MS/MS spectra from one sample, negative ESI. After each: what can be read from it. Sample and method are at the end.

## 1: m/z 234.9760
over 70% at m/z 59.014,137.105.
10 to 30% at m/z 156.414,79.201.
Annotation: Reads as inorganic or metal-containing ion. This scan alone may not settle the call. Confidence 0.78. The spectrum may be mixed. tR 5.8 min. CE 77.

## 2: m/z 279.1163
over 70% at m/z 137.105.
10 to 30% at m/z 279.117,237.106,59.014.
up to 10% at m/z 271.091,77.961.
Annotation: Losses from the precursor: C2H2O to 237.106. tR 5.7 min. CE 77.

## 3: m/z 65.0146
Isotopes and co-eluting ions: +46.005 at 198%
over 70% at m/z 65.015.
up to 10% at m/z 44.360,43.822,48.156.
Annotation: The ion is C3HN2-. This scan alone may not settle the call. tR 5.6 min. CE 77.

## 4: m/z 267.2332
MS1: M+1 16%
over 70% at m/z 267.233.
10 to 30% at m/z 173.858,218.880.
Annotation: Ion formula probably C17H31O2-. This scan alone may not settle the call. tR 5.6 min. CE 77.

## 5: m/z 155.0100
over 70% at m/z 111.020 [C4H3N2O2- (CO2 lost)].
30 to 70% at m/z 41.999 [CNO-].
10 to 30% at m/z 80.556,77.494.
up to 10% at m/z 53.634.
Annotation: C5H3N2O4-; most likely C5H4N2O4 as [M-H]-. No structure assigned. Confidence 0.99. The spectrum may be mixed. tR 5.7 min. CE 77.
Chance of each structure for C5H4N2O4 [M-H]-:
Orotic acid, O=C(O)c1cc(O)nc(O)n1: 0.36
not listed: 0.64

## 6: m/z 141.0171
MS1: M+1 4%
over 70% at m/z 59.014 [C2H3O2- (C2H3NaO2 lost)].
Annotation: Ion formula probably C4H6NaO4-. This ion alone may not settle the call. Confidence 0.88. tR 5.6 min. CE 77.

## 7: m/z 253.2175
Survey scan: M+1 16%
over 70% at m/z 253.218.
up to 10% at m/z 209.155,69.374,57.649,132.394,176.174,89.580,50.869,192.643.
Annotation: The ion is C16H29O2-. This scan alone may not settle the call. tR 5.7 min. CE 77.

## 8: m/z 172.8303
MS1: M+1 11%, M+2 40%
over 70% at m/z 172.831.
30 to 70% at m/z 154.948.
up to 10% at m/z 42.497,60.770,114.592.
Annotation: Reads as inorganic or metal-containing ion. This scan alone may not settle the call. Confidence 0.78. tR 5.7 min. CE 77.

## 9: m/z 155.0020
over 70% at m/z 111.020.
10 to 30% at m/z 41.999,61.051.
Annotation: Ion formula probably C3H7O5S-. This ion alone may not settle the call. Much of the strong signal is not assigned to this ion. The spectrum may be mixed. tR 5.6 min. CE 77.

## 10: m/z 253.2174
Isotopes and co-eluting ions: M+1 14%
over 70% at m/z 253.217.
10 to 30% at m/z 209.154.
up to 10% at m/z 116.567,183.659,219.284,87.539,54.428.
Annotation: The ion is C16H29O2-. This scan alone may not settle the call. tR 5.7 min. CE 77.

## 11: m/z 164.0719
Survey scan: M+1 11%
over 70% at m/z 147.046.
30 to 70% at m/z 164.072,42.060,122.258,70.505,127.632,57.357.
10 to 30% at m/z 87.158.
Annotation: The ion is C9H10NO2-. This scan alone may not settle the call. Much of the strong signal is not assigned to this ion. tR 5.6 min. CE 77.

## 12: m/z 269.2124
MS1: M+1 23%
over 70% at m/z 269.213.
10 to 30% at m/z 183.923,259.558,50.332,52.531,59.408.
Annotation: The ion is C16H29O3-. This scan alone may not settle the call. tR 5.7 min. CE 77.

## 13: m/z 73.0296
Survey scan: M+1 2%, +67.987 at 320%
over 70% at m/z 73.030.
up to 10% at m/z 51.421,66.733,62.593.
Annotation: The ion is C3H5O2-. This scan alone may not settle the call. tR 5.7 min. CE 77.

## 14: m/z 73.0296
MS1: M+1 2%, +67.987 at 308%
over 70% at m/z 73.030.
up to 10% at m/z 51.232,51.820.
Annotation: Ion formula probably C3H5O2-. This scan alone may not settle the call. tR 5.7 min. CE 77.

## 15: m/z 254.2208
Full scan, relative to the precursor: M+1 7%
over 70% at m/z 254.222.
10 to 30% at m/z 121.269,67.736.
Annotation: Ion formula probably C16H29O2-. What was isolated is the M+1 isotope of that ion. tR 5.8 min. CE 77.

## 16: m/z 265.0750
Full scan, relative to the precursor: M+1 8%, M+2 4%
over 70% at m/z 59.014 [C2H3O2-].
10 to 30% at m/z 96.960 [HO4S-],79.957.
Annotation: Ion formula probably C10H17O6S-. This scan alone may not settle the call. Confidence 0.89. tR 5.6 min. CE 77.

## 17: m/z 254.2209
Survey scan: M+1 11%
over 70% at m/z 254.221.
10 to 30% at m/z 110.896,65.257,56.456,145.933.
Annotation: The ion is C16H29O2-. What was isolated is the M+1 isotope of that ion. tR 5.6 min. CE 77.

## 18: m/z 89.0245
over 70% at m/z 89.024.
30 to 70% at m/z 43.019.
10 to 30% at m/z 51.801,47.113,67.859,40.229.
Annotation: The ion is C3H5O3-. This scan alone may not settle the call. tR 5.7 min. CE 77.

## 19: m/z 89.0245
over 70% at m/z 89.025 [precursor].
30 to 70% at m/z 43.019 [C2H3O- (CH2O2 lost)].
up to 10% at m/z 40.658.
Annotation: The ion is C3H5O3-. This scan alone may not settle the call. Confidence 0.98. tR 5.8 min. CE 77.

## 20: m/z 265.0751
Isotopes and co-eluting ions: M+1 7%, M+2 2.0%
over 70% at m/z 59.014 [C2H3O2-].
10 to 30% at m/z 96.960 [HO4S-],68.282,53.139,61.121,165.842,52.270.
Annotation: Ion formula probably C10H17O6S-. Confidence 0.71. tR 5.8 min. CE 77.

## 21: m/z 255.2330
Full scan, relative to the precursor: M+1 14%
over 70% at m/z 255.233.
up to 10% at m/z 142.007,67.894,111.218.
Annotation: The ion is C16H31O2-. This scan alone may not settle the call. tR 5.7 min. CE 77.

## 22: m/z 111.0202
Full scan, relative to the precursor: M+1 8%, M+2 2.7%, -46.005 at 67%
over 70% at m/z 41.999 [CNO- (C3H3NO lost)],111.020 [precursor].
up to 10% at m/z 61.669,90.212,101.983.
Annotation: The ion is C4H3N2O2-. This scan alone may not settle the call. Confidence 0.98. tR 5.6 min. CE 77.

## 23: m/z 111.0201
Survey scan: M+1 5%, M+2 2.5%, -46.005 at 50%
over 70% at m/z 41.999 [CNO- (C3H3NO lost)],111.020 [precursor].
up to 10% at m/z 46.544,103.604,91.847.
Annotation: The ion is C4H3N2O2-. This scan alone may not settle the call. Confidence 0.98. tR 5.6 min. CE 77.

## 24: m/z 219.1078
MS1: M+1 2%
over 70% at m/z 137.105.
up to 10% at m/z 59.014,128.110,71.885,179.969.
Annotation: Ion formula probably C9H16NO5-. What was isolated is the M+1 isotope of that ion. tR 5.6 min. CE 77.

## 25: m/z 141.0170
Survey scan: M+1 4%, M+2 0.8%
over 70% at m/z 59.014 [C2H3O2- (C2H3NaO2 lost)].
Annotation: Ion formula probably C4H6NaO4-. This ion alone may not settle the call. Confidence 0.83. tR 5.7 min. CE 77.

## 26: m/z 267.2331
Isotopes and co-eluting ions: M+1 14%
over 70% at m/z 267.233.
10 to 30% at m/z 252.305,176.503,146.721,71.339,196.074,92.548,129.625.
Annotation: Ion formula probably C17H31O2-. This scan alone may not settle the call. tR 5.7 min. CE 77.

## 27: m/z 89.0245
over 70% at m/z 89.025 [precursor].
30 to 70% at m/z 43.019 [C2H3O- (CH2O2 lost)].
up to 10% at m/z 62.667.
Annotation: The ion is C3H5O3-. This scan alone may not settle the call. Confidence 0.98. tR 5.6 min. CE 77.

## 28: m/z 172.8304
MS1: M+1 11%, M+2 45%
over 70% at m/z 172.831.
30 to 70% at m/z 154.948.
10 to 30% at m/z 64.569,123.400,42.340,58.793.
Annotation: Reads as inorganic or metal-containing ion. This scan alone may not settle the call. Confidence 0.78. tR 5.8 min. CE 77.

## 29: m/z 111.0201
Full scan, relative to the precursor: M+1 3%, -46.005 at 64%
over 70% at m/z 41.999 [CNO- (C3H3NO lost)].
30 to 70% at m/z 111.020 [precursor].
up to 10% at m/z 44.597,94.192,93.243,83.395.
Annotation: The ion is C4H3N2O2-. This scan alone may not settle the call. Confidence 0.98. tR 5.8 min. CE 77.

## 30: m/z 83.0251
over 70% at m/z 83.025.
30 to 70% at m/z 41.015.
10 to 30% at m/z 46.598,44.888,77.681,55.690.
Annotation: C3H3N2O-; most likely C3H4N2O as [M-H]-. No structure assigned. This scan alone may not settle the call. Confidence 0.92. tR 5.8 min. CE 77.
Chance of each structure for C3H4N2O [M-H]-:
N-cyanoacetamide, CC(=O)NC#N: 0.38
not listed: 0.62

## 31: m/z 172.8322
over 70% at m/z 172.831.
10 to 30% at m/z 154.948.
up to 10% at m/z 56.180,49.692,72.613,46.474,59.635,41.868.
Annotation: Reads as inorganic or metal-containing ion. This scan alone may not settle the call. Confidence 0.78. tR 5.6 min. CE 77.

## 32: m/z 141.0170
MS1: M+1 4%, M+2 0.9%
over 70% at m/z 59.014 [C2H3O2- (C2H3NaO2 lost)].
Annotation: Ion formula probably C4H6NaO4-. This ion alone may not settle the call. Confidence 0.85. tR 5.7 min. CE 77.

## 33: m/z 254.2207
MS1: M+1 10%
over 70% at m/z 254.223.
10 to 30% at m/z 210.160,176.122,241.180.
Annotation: Ion formula probably C16H29O2-. What was isolated is the M+1 isotope of that ion. tR 5.7 min. CE 77.

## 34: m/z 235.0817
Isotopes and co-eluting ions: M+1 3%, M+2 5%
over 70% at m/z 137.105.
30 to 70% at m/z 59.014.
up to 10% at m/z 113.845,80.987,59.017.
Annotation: Losses from the precursor: H3PO4 to 137.105. tR 5.7 min. CE 77.

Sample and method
Species: Escherichia coli
Instrument: Thermo Orbitrap Exploris 240
Material: bacterial cell pellet
Time: 0 h
Strain: clinical isolate
Treatment: untreated growth control
Study: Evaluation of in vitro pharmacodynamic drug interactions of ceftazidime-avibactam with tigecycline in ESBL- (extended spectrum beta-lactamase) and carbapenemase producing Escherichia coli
